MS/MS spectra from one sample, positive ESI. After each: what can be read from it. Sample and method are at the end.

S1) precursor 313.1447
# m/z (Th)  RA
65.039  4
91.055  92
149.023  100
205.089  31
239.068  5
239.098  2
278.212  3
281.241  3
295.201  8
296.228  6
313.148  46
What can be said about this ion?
Low-mass fragments fit 91.055 C7H7+. Formula candidates: C10H26N4O3PS+, score 0.19. Retention time: 5.4 min.

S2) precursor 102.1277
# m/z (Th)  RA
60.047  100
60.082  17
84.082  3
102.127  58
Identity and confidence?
Tentative composition C6H16N+. Retention time: 5.3 min.

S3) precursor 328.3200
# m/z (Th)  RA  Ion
67.055  3
69.069  4  C5H9+
81.069  3
83.087  3
88.113  4
95.084  4
97.098  4
98.984  7
121.105  3
125.095  3
125.131  4
135.113  5
141.122  3
149.130  9
153.062  4
163.148  8  C12H19+
174.989  7
177.160  4
191.181  5
234.033  4
247.238  25
251.007  5
265.253  25  C18H33O+ loss of C2H9NO
275.193  2
293.221  4
311.248  4
311.295  100  C20H39O2+ loss of NH3
328.324  36  C20H42NO2+ precursor
Identity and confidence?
Tentative composition C20H42NO2+. This ion alone may not settle the call. Estimated probability 0.85. Retention time: 5.4 min.

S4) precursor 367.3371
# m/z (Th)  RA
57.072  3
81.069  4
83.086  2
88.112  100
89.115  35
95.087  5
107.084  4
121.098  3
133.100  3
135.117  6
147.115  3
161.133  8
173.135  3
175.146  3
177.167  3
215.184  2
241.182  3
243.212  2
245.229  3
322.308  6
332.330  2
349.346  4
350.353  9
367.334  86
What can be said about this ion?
Low-mass fragments fit 161.133 C12H17+, 135.117 C10H15+, 88.112 C5H14N+. Retention time: 5.4 min.

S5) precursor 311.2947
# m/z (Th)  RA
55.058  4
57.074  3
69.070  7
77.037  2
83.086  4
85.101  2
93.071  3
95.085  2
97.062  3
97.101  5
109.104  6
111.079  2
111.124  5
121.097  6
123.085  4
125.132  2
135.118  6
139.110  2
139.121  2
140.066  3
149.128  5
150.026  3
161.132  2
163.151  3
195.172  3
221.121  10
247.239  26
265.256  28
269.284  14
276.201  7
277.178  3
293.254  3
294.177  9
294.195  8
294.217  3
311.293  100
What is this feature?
Composition C20H39O2+; not identified further. Retention time: 5.3 min.

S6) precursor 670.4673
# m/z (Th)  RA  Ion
119.085  24  C9H11+
385.293  5  C22H41O5+
519.366  7  C31H51O6+
533.347  4  C31H49O7+
653.439  100  C40H61O7+ loss of NH3
670.466  44  C40H64NO7+ precursor
What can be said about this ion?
Ion C40H64NO7+, likely [M+NH4]+ of C40H60O7; structure open. Estimated probability 0.78. Retention time: 5.4 min.
Possible structures for C40H60O7 [M+NH4]+ (probability): CCCCCCCCCCCCCCCCCC(=O)OCC(O)C1OC(c2ccc(C)cc2)OC2COC(c3ccc(C)cc3)OC21, p=30%; CCCCCCCCCCCCCCCCCC(=O)OCC(O)C1OC(c2ccc(C)c(C)c2)OC2COC(c3ccccc3)OC21 (in silico), p=3%; CCCCCCCCCCCCCCCC(=O)OCC(O)C1OC(c2ccc(CC)cc2)OC2COC(c3ccc(CC)cc3)OC21 (in silico), p=3%; something else, p=64%

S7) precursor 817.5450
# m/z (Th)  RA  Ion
163.111  2
179.106  2
217.158  14  C15H21O+
219.174  68  C15H23O+
260.165  6  C16H22NO2+
346.176  18  C18H24N3O4+
508.283  2
526.286  2
564.343  69  C33H46N3O5+
576.270  2
632.333  22  C36H46N3O7+
688.397  32  C40H54N3O7+
744.459  18  C44H62N3O7+ loss of C4H11N
782.511  36  C48H68N3O6+ loss of H2O + NH3
817.549  100  C48H73N4O7+ precursor
What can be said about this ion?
Ion C48H73N4O7+, likely [M+NH4]+ of C48H69N3O7; structure open. Likely class: Benzene and substituted derivatives. Estimated probability 0.74. Retention time: 5.3 min.
Possible structures for C48H69N3O7 [M+NH4]+ (probability): CC(C)(C)c1cc(Cn2c(=O)n(Cc3cc(C(C)(C)C)c(O)c(C(C)(C)C)c3)c(=O)n(C(O)c3cc(C(C)(C)C)c(O)c(C(C)(C)C)c3)c2=O)cc(C(C)(C)C)c1O (in silico), p=12%; CC(C)(C)c1cc(Cn2c(=O)n(Cc3cc(C(C)(C)C)c(O)c(C(C)(C)C)c3)c(=O)n(Cc3cc(C(C)(C)C)c(O)c(C(C)(C)CO)c3)c2=O)cc(C(C)(C)C)c1O (in silico), p=4%; something else, p=84%

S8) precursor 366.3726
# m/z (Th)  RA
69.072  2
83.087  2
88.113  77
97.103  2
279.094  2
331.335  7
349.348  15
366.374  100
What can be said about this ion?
Tentative composition C24H48NO+. This scan alone may not settle the call. Retention time: 5.4 min.

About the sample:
Organism or sample type: Mus musculus
Time: 24 weeks of age
Material: sciatic nerve
Strain: C57BL/6
Treatment: high-fat diet
Study: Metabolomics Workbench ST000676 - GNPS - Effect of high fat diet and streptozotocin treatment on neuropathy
